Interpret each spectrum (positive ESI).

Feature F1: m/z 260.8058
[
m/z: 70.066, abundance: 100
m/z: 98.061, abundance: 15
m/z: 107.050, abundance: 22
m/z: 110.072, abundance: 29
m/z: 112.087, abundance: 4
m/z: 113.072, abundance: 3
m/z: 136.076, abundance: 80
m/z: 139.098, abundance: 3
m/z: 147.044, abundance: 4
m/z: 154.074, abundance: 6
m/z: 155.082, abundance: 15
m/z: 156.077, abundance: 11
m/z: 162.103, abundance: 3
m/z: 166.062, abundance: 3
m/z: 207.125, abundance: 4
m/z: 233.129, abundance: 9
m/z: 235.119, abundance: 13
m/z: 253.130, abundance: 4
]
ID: Unassigned. Elutes at 1.0 min.

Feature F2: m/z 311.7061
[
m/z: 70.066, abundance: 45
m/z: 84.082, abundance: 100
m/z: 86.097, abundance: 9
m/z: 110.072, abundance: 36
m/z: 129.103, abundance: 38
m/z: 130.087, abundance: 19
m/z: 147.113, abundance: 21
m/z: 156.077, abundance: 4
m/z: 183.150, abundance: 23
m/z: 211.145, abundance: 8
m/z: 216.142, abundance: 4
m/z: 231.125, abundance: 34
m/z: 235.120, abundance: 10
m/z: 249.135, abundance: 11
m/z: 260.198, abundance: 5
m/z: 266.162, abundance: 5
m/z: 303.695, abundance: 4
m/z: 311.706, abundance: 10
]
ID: By mass alone: 110.072 C5H8N3+, 84.082 C5H10N+. Possible markers: 110.072 (histidine immonium), 84.082 (lysine or pipecolate immonium). Elutes at 1.0 min.

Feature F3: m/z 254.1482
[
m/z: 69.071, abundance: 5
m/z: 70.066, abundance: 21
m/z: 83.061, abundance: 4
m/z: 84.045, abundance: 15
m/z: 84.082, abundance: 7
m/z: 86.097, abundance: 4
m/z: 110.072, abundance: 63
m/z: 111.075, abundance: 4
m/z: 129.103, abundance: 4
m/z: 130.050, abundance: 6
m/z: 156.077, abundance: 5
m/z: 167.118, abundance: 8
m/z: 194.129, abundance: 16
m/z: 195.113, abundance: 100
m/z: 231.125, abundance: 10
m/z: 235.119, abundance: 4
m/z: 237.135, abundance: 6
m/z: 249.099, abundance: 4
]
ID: By mass alone: 130.050 C5H8NO3+, 84.082 C5H10N+, 84.045 C4H6NO+. Elutes at 1.0 min.

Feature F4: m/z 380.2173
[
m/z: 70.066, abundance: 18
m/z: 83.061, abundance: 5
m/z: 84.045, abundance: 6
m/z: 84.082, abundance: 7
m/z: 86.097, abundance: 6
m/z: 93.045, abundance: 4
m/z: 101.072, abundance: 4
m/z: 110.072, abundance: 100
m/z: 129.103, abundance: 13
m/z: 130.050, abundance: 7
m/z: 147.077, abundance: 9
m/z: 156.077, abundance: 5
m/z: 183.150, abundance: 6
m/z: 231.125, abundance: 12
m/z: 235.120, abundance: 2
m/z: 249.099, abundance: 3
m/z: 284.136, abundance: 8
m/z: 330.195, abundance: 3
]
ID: By mass alone: 147.077 C5H11N2O3+, 130.050 C5H8NO3+, 129.103 C6H13N2O+, 110.072 C5H8N3+, 86.097 C5H12N+, 84.082 C5H10N+, 84.045 C4H6NO+. Possible markers: 110.072 (histidine immonium). Elutes at 1.0 min.

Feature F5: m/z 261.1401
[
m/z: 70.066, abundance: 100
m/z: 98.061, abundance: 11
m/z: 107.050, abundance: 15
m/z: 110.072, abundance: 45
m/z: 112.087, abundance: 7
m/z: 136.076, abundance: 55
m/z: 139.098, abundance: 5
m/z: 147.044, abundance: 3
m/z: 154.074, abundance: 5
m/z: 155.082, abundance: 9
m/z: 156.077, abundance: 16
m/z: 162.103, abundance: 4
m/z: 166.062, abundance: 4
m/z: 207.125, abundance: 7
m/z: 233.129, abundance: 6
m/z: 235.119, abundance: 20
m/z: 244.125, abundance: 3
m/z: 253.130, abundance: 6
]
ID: By mass alone: 156.077 C6H10N3O2+, 155.082 C7H11N2O2+, 112.087 C5H10N3+, 110.072 C5H8N3+, 98.061 C5H8NO+. Possible markers: 110.072 (histidine immonium). Elutes at 1.0 min.

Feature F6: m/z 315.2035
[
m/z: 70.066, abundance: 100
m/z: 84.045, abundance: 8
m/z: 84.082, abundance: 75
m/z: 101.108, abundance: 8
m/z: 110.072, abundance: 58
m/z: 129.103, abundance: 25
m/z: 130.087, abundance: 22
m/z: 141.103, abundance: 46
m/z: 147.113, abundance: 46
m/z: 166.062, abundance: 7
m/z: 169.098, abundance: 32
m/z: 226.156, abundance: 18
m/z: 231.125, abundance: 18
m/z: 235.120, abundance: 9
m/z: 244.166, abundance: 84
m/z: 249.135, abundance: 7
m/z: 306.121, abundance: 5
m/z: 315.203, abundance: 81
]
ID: [M+H]+ of C14H26N4O4; probably alanylprolyllysine, CC(N)C(=O)N1CCCC1C(=O)NC(CCCCN)C(=O)O or a near isomer. Class: Polypeptides. Elutes at 1.0 min.
Peaks:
- 315.203: precursor
- 249.135: C12H17N4O2+
- 244.166: C11H22N3O3+
- 235.120: C11H15N4O2+
- 231.125: C12H15N4O+
- 226.156: C11H20N3O2+
- 169.098: C8H13N2O2+
- 166.062: C7H8N3O2+
- 147.113: C6H15N2O2+
- 141.103: C7H13N2O+
- 130.087: C6H12NO2+
- 129.103: C6H13N2O+
- 110.072: C5H8N3+
- 101.108: C5H13N2+
- 84.082: C5H10N+
- 84.045: C4H6NO+
- 70.066: C4H8N+
Chance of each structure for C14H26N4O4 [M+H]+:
- alanylprolyllysine, CC(N)C(=O)N1CCCC1C(=O)NC(CCCCN)C(=O)O, p=0.40
- Lys-Pro-Ala, CC(NC(=O)C1CCCN1C(=O)C(N)CCCCN)C(=O)O, p=0.09
- not listed, p=0.51

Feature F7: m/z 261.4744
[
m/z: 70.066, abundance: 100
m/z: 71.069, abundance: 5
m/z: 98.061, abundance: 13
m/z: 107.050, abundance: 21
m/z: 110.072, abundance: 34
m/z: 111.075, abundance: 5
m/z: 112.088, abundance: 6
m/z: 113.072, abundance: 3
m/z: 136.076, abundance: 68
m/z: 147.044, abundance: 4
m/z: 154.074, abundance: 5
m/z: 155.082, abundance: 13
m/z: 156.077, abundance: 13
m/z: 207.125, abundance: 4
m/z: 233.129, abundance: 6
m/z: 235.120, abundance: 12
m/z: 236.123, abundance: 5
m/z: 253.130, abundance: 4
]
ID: No annotation. Elutes at 1.0 min.

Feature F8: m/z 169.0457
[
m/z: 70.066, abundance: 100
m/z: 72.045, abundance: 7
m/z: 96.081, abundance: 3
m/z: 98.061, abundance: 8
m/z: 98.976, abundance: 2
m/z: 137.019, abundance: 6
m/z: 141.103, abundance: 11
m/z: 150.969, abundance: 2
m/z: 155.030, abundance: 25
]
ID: No annotation. Elutes at 1.0 min.

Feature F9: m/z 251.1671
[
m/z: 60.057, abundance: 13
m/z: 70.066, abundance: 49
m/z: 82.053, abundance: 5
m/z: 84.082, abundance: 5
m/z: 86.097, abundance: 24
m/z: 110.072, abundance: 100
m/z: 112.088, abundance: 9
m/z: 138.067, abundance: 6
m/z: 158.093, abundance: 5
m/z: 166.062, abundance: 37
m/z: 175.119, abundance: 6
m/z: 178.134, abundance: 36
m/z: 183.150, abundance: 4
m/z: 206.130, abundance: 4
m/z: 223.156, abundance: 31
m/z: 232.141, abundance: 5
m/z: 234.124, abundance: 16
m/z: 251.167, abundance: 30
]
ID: No confident match or formula. Elutes at 1.0 min.

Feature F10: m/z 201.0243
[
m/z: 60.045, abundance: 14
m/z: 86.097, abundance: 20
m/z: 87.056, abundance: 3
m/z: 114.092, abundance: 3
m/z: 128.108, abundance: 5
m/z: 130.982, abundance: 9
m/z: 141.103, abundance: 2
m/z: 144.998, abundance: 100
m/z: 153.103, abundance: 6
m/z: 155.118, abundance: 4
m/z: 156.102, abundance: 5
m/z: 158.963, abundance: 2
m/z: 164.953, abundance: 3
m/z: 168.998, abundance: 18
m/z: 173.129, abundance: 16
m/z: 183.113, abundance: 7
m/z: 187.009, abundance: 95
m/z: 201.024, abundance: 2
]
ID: Precursor loses CH4O to 168.998. Elutes at 1.0 min.

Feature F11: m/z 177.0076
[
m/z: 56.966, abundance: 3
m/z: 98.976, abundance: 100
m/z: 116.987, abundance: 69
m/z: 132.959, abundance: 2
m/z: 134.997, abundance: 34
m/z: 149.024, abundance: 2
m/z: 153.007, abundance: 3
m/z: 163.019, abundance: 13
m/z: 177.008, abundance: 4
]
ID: Reads as calcium adduct ion (CaC4H9O5+). Elutes at 1.0 min.

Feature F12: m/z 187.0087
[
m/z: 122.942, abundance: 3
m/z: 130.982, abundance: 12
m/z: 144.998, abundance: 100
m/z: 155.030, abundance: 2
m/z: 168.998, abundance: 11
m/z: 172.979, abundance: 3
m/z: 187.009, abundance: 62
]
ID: Reads as inorganic or metal-containing ion. This scan alone may not settle the call. Elutes at 1.0 min.

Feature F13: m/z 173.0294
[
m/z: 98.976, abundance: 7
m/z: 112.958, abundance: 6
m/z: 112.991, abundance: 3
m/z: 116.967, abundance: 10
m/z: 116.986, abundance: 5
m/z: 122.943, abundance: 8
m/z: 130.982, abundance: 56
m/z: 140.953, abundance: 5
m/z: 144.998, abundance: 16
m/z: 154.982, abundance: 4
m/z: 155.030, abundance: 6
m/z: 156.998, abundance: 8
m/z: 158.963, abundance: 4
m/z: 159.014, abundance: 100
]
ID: Reads as magnesium adduct ion (MgC4H6N4ONa+). Elutes at 1.0 min.

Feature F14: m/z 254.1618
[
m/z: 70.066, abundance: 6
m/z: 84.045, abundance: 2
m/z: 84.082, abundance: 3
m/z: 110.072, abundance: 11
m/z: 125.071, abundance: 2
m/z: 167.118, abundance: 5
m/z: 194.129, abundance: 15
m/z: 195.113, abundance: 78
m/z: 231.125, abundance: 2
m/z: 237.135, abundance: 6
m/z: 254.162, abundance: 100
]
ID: Tentatively Verpacamide A, NC(N)=NCCCC1NC(=O)C2CCCN2C1=O or a related isomer (C11H19N5O2, [M+H]+). Elutes at 1.1 min.
Peaks:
- 254.162: precursor
- 237.135: C11H17N4O2+
- 195.113: C10H15N2O2+
- 194.129: C10H16N3O+
- 167.118: C9H15N2O+
- 110.072: C5H8N3+
- 70.066: C4H8N+
Chance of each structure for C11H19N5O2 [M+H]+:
- Verpacamide A, NC(N)=NCCCC1NC(=O)C2CCCN2C1=O, p=0.59
- not listed, p=0.41

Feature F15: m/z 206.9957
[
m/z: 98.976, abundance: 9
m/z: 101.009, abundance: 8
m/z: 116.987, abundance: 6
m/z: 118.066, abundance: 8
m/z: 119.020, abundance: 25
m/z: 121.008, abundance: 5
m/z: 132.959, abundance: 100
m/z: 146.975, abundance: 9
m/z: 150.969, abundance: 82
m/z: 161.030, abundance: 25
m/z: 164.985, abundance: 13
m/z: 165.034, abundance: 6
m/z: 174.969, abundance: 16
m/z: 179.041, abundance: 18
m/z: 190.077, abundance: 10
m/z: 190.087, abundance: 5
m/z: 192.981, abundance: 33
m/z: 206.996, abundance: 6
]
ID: Precursor loses CH4O to 174.969, C2H2O to 164.985. Elutes at 1.1 min.

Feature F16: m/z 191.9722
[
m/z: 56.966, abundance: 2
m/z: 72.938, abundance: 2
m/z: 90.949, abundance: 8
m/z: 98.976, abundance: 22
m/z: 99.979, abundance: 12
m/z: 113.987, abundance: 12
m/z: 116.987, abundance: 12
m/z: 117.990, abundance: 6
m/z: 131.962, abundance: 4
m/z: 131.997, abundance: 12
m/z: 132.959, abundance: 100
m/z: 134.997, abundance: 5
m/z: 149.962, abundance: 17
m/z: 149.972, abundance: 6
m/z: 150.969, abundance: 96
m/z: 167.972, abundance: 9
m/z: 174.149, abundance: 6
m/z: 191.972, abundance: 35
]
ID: Reads as inorganic or metal-containing ion. Elutes at 1.1 min.

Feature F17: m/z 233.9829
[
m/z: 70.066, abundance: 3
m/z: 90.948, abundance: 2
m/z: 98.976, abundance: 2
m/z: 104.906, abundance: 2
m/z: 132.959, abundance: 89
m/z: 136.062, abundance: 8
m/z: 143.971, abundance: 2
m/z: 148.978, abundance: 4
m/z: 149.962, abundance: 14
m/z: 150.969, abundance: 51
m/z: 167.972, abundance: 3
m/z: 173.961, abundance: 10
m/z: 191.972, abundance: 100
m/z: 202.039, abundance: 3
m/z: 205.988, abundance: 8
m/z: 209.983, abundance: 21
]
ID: Reads as inorganic or metal-containing ion. Elutes at 1.1 min.

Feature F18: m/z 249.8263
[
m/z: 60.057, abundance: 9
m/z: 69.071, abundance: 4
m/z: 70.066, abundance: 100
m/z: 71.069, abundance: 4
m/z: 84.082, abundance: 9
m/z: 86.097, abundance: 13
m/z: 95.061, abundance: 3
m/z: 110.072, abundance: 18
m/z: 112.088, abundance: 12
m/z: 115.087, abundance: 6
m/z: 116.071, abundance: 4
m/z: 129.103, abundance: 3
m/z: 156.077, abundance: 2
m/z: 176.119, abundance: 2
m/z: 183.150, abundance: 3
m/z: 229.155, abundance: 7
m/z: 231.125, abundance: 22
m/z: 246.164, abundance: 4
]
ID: Unknown. Elutes at 1.1 min.

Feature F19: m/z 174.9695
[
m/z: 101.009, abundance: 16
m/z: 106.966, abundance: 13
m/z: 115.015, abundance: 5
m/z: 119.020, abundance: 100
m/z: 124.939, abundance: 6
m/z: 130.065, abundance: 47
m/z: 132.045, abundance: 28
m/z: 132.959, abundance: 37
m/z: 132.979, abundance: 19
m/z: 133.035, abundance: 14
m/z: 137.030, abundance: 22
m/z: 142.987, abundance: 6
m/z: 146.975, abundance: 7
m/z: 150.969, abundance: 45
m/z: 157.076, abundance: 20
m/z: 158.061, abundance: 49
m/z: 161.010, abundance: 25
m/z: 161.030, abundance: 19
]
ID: Reads as inorganic or metal-containing ion. This scan alone may not settle the call. Elutes at 1.1 min.

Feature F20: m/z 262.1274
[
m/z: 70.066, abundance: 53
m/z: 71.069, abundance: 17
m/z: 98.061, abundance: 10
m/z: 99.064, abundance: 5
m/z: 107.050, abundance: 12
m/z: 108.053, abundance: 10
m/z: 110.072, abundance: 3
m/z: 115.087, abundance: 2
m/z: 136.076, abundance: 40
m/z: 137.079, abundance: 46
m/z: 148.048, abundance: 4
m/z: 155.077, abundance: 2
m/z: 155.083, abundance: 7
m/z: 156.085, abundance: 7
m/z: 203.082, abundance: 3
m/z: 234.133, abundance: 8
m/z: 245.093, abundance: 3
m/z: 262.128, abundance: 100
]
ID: [M+H]+ of C14H16N2O3: cyclo(tyrosyl-prolyl), O=C1NC(Cc2ccc(O)cc2)C(=O)N2CCCC12, or an isomer much like it. Class: Carboxylic acids and derivatives. What was isolated is the M+1 isotope of that ion. Elutes at 1.1 min.

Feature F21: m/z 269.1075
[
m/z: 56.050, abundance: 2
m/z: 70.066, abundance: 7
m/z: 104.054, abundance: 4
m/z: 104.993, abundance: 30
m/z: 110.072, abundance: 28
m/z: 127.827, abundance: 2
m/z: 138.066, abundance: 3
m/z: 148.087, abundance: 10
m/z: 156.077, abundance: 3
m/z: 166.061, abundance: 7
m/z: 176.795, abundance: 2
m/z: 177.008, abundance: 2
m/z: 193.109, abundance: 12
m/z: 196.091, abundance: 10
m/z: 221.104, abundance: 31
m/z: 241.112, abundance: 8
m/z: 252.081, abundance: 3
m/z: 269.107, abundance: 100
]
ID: Tentatively methionylhistidine, CSCCC(N)C(=O)NC(Cc1cnc[nH]1)C(=O)O or a related isomer (C11H18N4O3S, [M+H-H2O]+). Class: Carboxylic acids and derivatives. Elutes at 1.1 min.
Peaks:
- 269.107: precursor
- 252.081: C11H14N3O2S+
- 241.112: C10H17N4OS+
- 221.104: C10H13N4O2+
- 196.091: C9H14N3S+
- 193.109: C9H13N4O+
- 166.061: C7H8N3O2+
- 156.077: C6H10N3O2+
- 148.087: C8H10N3+
- 138.066: C6H8N3O+
- 110.072: C5H8N3+
- 104.054: C4H10NS+
- 70.066: C4H8N+
- 56.050: C3H6N+
Chance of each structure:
- methionylhistidine, CSCCC(N)C(=O)NC(Cc1cnc[nH]1)C(=O)O as [M+H-H2O]+, p=0.34
- Histidylmethionine, CSCCC(NC(=O)C(N)Cc1c[nH]cn1)C(=O)O as [M+H-H2O]+, p=0.08
- CSCCC1NC(=O)C(Cc2cnc[nH]2)NC1=O as [M+H]+ (in silico), p=0.05
- not listed, p=0.53

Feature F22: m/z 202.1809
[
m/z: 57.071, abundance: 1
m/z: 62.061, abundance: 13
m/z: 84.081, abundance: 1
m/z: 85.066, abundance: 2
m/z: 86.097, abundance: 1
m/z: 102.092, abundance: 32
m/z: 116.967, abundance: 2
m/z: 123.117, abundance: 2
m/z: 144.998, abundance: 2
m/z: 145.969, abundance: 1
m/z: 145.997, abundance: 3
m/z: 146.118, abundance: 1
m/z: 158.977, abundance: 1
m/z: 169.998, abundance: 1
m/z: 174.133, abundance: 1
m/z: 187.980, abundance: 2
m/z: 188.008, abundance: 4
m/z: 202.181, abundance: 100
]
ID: Tentatively 4-Hydroxy-1-(2-hydroxyethyl)-2,2,6,6-tetramethylpiperidine, CC1(C)CC(O)CC(C)(C)N1CCO or a related isomer (C11H23NO2, [M+H]+). Elutes at 1.1 min.
Peaks:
- 202.181: precursor
- 146.118: C7H16NO2+
- 123.117: C9H15+
- 102.092: C5H12NO+
- 85.066: C5H9O+
- 84.081: C5H10N+
- 62.061: C2H8NO+
Chance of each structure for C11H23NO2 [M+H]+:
- 4-Hydroxy-1-(2-hydroxyethyl)-2,2,6,6-tetramethylpiperidine, CC1(C)CC(O)CC(C)(C)N1CCO, p=0.49
- 1-(2-hydroxyethyl)-2,2,5,5-tetramethylpiperidin-4-ol, CC1(C)CN(CCO)C(C)(C)CC1O, p=0.10
- 1-hydroxy-2,2,6-trimethyl-6-propylpiperidin-4-ol, CCCC1(C)CC(O)CC(C)(C)N1O, p=0.06
- 1-(2-hydroxyethyl)-2,2,5,6-tetramethylpiperidin-4-ol, CC1C(O)CC(C)(C)N(CCO)C1C, p=0.04
- not listed, p=0.31

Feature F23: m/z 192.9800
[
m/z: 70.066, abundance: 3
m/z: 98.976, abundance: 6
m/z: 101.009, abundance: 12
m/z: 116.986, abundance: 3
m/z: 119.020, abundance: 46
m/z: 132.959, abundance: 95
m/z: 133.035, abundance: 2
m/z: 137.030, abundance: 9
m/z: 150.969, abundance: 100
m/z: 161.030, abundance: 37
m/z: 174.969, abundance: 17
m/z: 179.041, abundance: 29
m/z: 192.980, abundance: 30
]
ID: Reads as iron adduct ion (FeC4H9O5+). Elutes at 1.1 min.

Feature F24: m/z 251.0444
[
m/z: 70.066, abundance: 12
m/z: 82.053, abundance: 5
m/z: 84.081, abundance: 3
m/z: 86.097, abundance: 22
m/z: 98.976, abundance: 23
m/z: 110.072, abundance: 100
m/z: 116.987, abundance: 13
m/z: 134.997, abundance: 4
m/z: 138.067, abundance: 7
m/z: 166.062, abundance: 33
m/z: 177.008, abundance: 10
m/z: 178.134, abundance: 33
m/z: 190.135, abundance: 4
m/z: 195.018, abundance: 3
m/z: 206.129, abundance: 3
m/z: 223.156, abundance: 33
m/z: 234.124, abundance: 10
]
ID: By mass alone: 110.072 C5H8N3+, 86.097 C5H12N+. Possible markers: 110.072 (histidine immonium), 86.097 (leucine or isoleucine immonium). Elutes at 1.1 min.

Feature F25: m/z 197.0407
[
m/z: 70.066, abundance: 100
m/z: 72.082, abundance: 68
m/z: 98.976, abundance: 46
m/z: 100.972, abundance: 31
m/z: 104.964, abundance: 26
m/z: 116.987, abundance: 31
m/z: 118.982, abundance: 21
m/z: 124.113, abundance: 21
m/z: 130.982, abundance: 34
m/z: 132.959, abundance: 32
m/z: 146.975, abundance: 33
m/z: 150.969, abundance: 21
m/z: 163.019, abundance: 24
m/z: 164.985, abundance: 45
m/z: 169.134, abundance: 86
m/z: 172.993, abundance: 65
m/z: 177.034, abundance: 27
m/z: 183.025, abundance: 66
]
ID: Reads as inorganic or metal-containing ion. This scan alone may not settle the call. Elutes at 1.1 min.

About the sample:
Species: Pseudomonas frederiksbergensis
MS platform: Q Exactive
Preparation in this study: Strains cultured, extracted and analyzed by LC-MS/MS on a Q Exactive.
Study design: Soil bacterial isolates from a citizen-science antibiotic discovery project were grown and extracted for LC-MS/MS. The dataset was used to mine non-ribosomal peptides by matching spectra to genomes. Runs are one per strain plus blanks or controls, with no treatment groups.
Strain: OS210
Project: Tiny Earth JGI strains Batch 1
Repository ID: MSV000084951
